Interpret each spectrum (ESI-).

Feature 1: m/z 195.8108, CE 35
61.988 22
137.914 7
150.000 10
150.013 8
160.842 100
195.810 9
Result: Reads as inorganic or metal-containing ion. This scan alone may not settle the call. Elutes at 116 s.

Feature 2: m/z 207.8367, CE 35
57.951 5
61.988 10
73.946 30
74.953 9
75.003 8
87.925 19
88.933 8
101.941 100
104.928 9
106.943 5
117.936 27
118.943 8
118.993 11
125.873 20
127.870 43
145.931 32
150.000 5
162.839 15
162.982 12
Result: Reads as inorganic or metal-containing ion. The spectrum may be mixed. Elutes at 120 s.

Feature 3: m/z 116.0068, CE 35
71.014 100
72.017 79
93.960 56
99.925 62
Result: Composition C4H3O4-; not identified further. The selected precursor is its M+1 isotope peak. The spectrum may be mixed. Elutes at 118 s.

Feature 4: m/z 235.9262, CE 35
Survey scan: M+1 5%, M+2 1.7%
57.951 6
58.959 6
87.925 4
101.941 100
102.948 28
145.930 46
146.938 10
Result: Reads as inorganic or metal-containing ion. Elutes at 126 s.

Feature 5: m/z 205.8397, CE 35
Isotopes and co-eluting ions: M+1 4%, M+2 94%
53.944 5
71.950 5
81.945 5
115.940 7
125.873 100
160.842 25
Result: Reads as inorganic or metal-containing ion. Elutes at 122 s.

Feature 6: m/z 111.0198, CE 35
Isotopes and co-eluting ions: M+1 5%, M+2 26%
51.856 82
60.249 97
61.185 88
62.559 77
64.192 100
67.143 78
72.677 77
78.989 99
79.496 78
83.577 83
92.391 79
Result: Tentative composition C4H3N2O2-. Possibly formed in the source. Much of the strong signal is not assigned to this ion. Elutes at 120 s.

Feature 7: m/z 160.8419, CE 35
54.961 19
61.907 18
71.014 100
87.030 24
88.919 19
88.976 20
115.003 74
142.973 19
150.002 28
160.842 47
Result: No confident match or formula. Elutes at 122 s.

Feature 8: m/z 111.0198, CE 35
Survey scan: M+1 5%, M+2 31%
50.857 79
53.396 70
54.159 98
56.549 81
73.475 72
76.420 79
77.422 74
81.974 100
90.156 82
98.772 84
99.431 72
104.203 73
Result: Tentative composition C4H3N2O2-. Possibly formed in the source. Much of the strong signal is not assigned to this ion. Elutes at 125 s.

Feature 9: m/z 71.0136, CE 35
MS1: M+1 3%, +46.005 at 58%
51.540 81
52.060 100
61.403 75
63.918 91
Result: Tentative composition C3H3O2-. Possibly formed in the source. Much of the strong signal is not assigned to this ion. Elutes at 119 s.

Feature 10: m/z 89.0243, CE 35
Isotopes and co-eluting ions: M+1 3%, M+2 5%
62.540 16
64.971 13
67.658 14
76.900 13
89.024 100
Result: Composition C3H5O3-; not identified further. This scan alone may not settle the call. Elutes at 122 s.

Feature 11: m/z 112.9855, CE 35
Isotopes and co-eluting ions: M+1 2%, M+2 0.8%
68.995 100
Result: Tentatively Trifluoroacetic acid, O=C(O)C(F)(F)F or a related isomer (C2HF3O2, [M-H]-). Elutes at 115 s.
Possible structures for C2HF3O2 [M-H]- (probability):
  Trifluoroacetic acid, O=C(O)C(F)(F)F: 0.48
  not listed: 0.52
Assigned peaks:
  m/z 68.995 CF3- loss of CO2

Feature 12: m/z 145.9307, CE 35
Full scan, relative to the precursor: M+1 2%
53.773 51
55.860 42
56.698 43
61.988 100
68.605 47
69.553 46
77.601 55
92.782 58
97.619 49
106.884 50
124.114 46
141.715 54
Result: Reads as inorganic or metal-containing ion. This scan alone may not settle the call. Elutes at 124 s.

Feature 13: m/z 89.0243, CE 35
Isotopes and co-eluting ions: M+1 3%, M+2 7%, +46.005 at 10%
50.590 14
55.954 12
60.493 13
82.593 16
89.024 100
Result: Composition C3H5O3-; not identified further. This scan alone may not settle the call. Elutes at 117 s.

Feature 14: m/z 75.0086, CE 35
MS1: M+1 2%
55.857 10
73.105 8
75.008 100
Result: Composition C2H3O3-; not identified further. This scan alone may not settle the call. Elutes at 115 s.

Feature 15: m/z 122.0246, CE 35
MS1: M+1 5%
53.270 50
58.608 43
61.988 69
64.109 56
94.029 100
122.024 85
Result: Tentative composition C6H4NO2-. Much of the strong signal is not assigned to this ion. Elutes at 117 s.

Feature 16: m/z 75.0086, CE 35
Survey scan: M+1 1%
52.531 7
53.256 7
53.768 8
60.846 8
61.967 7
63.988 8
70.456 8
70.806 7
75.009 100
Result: Composition C2H3O3-; not identified further. This scan alone may not settle the call. Elutes at 121 s.

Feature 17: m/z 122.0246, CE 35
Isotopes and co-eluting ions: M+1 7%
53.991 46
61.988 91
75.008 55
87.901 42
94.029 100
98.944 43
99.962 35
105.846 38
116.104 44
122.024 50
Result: Tentative composition C6H4NO2-. This scan alone may not settle the call. Much of the strong signal is not assigned to this ion. Elutes at 122 s.

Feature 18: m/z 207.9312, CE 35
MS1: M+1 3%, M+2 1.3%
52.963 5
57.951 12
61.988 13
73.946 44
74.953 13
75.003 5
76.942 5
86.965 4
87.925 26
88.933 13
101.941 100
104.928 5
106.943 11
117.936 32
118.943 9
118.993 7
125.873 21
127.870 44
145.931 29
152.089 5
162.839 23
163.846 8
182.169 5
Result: Reads as inorganic or metal-containing ion. Elutes at 121 s.

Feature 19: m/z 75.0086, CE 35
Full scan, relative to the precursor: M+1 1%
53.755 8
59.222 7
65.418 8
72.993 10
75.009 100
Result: Composition C2H3O3-; not identified further. This scan alone may not settle the call. Elutes at 126 s.

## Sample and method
Source: Vibrio cholerae
Acquired on: Thermo Fusion Orbitrap
Study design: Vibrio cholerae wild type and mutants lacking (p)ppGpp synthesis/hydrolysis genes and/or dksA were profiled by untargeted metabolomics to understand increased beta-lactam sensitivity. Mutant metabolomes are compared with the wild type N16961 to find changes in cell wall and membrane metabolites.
Sample: method: rp neg; material: bacterial cells; strain: N16961 background
Project: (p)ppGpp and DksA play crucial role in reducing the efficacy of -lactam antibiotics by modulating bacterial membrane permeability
